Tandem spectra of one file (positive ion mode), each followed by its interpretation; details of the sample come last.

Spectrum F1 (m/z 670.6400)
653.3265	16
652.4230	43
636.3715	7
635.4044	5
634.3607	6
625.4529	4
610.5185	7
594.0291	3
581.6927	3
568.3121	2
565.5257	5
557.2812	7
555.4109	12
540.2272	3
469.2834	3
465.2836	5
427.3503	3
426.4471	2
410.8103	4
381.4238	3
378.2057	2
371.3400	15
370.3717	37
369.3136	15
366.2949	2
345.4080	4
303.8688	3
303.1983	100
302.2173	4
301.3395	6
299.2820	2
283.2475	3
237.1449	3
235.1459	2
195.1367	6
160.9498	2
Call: Tentative composition C45H82NO2+. What was isolated is the M+2 isotope of that ion. RT = 1741 s

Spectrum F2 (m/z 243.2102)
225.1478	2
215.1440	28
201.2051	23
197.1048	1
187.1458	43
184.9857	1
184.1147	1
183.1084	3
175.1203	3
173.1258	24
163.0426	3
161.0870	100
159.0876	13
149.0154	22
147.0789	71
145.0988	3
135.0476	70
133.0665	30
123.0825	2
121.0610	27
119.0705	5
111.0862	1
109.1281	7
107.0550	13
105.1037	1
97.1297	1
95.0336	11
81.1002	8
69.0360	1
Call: Composition C18H27+; not identified further. This scan alone may not settle the call. Some main peaks are unassigned, so the spectrum may be mixed. RT = 1742 s

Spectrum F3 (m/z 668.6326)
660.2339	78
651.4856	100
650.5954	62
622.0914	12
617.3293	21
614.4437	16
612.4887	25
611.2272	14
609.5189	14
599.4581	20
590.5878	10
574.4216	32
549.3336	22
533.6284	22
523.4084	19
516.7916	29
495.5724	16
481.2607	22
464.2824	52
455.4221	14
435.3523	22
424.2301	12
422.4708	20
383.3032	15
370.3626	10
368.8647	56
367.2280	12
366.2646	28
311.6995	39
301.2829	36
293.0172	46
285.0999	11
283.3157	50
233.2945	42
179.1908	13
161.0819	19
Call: Composition C45H82NO2+; not identified further. This scan alone may not settle the call. RT = 1747 s

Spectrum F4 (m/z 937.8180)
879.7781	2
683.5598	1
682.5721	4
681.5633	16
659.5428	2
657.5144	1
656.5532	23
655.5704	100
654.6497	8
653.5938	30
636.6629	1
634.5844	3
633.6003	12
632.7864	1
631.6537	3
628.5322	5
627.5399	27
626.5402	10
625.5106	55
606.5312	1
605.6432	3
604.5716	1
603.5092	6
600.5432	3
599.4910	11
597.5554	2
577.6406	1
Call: Composition C59H110NaO6+; not identified further. This scan alone may not settle the call. RT = 1750 s

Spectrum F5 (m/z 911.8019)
911.8045	100	C57H108NaO6+ precursor
655.5650	3	C41H76NaO4+
633.5825	3	C41H77O4+
630.5510	1
629.5490	7
628.5359	2
627.5327	14	C39H72NaO4+
608.5701	1
607.5665	9	C39H75O4+
606.5547	2
605.5513	14	C39H73O4+
599.5013	3	C37H68NaO4+
579.5351	1	C37H71O4+
577.5192	3	C37H69O4+
267.2687	1	C18H35O+
265.2526	1	C18H33O+
123.1167	1
111.1167	1
109.1012	1	C8H13+
97.1009	1	C7H13+
95.0853	1	C7H11+
Call: Ion C57H108NaO6+, likely [M+Na]+ of C57H108O6; structure open. Confidence 0.87. RT = 1752 s

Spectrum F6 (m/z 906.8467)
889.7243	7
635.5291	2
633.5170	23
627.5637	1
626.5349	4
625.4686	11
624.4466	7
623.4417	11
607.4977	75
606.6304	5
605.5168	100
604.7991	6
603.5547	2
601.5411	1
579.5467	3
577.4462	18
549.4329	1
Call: Composition C57H112NO6+; not identified further. This scan alone may not settle the call. Some main peaks are unassigned, so the spectrum may be mixed. RT = 1762 s

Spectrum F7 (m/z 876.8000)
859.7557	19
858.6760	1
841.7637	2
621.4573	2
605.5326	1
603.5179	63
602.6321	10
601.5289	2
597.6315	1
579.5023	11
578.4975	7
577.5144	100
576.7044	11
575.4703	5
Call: Composition C55H106NO6+; not identified further. RT = 1770 s

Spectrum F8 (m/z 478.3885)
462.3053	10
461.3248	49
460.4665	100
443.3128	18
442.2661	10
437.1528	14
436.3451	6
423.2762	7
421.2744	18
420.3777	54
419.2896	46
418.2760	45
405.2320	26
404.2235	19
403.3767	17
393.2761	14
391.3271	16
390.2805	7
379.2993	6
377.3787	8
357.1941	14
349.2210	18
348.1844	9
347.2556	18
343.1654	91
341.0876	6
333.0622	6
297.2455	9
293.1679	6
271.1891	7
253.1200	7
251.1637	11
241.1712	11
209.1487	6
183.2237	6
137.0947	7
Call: Tentative composition C29H52NO4+. Some main peaks are unassigned, so the spectrum may be mixed. RT = 1772 s

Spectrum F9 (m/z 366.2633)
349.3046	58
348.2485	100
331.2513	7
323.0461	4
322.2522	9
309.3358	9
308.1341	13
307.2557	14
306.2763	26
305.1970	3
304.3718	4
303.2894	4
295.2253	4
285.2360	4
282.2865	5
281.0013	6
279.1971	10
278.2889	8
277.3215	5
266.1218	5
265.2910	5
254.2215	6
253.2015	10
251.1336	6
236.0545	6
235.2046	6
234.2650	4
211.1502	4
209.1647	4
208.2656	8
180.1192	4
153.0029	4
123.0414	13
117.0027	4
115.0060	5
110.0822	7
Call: Tentative composition C21H36NO4+. RT = 1779 s

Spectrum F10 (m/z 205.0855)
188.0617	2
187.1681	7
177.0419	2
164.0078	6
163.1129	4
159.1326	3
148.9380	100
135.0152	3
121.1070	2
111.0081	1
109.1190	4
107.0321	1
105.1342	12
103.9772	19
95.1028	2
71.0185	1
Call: Composition C12H13O3+; not identified further. This scan alone may not settle the call. Some main peaks are unassigned, so the spectrum may be mixed. RT = 1780 s

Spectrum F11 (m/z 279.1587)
279.1550	3
277.1601	1
272.0992	1
174.1584	1
163.0097	1
150.1091	1
149.0234	100	C8H5O3+
95.9705	1
94.9792	1
Call: Ion C16H23O4+, likely [M+H]+ of C16H22O4; structure open. Likely class: Benzene and substituted derivatives. Confidence 0.88. RT = 1785 s.
Candidates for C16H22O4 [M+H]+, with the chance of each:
Dibutyl phthalate, CCCCOC(=O)c1ccccc1C(=O)OCCCC, p=0.29
Diisobutyl phthalate, CC(C)COC(=O)c1ccccc1C(=O)OCC(C)C, p=0.07
Octyl hydrogen phthalate, CCCCCCCCOC(=O)c1ccccc1C(=O)O, p=0.07
not listed, p=0.57

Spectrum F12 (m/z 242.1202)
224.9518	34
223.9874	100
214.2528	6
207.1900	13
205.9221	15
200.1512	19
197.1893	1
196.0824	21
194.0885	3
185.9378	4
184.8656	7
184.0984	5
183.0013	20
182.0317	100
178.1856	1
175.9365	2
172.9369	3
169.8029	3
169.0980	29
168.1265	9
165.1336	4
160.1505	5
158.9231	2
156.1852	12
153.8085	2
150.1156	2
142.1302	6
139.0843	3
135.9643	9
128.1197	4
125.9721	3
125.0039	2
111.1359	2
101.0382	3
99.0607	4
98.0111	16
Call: Tentative composition C12H20NO2S+. This scan alone may not settle the call. Some main peaks are unassigned, so the spectrum may be mixed. RT = 1802 s

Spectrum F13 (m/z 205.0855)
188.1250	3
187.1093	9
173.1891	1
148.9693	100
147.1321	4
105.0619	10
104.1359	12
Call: Tentative composition C12H13O3+. This scan alone may not settle the call. Some main peaks are unassigned, so the spectrum may be mixed. RT = 1803 s

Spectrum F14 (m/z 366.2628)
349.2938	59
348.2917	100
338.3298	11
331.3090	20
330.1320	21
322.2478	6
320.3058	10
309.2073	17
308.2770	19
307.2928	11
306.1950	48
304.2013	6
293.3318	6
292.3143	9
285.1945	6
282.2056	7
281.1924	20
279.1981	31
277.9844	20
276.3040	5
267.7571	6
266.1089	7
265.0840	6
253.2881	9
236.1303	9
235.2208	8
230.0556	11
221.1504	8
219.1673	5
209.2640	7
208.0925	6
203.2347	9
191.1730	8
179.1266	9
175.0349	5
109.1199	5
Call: Tentative composition C21H36NO4+. This scan alone may not settle the call. Some main peaks are unassigned, so the spectrum may be mixed. RT = 1806 s

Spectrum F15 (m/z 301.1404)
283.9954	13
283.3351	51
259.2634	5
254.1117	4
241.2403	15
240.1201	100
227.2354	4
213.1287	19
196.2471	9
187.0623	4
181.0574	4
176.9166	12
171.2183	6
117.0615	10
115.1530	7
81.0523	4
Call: Tentative composition C16H22NaO4+. This scan alone may not settle the call. RT = 1808 s

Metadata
Organism or sample type: Homo sapiens
Acquired on: LTQ Velos ETD
Sample: material: blood plasma; method: LC-MS/MS lipidomics positive mode; clinical group: undiagnosed disease network participant (proband or relative)
Study: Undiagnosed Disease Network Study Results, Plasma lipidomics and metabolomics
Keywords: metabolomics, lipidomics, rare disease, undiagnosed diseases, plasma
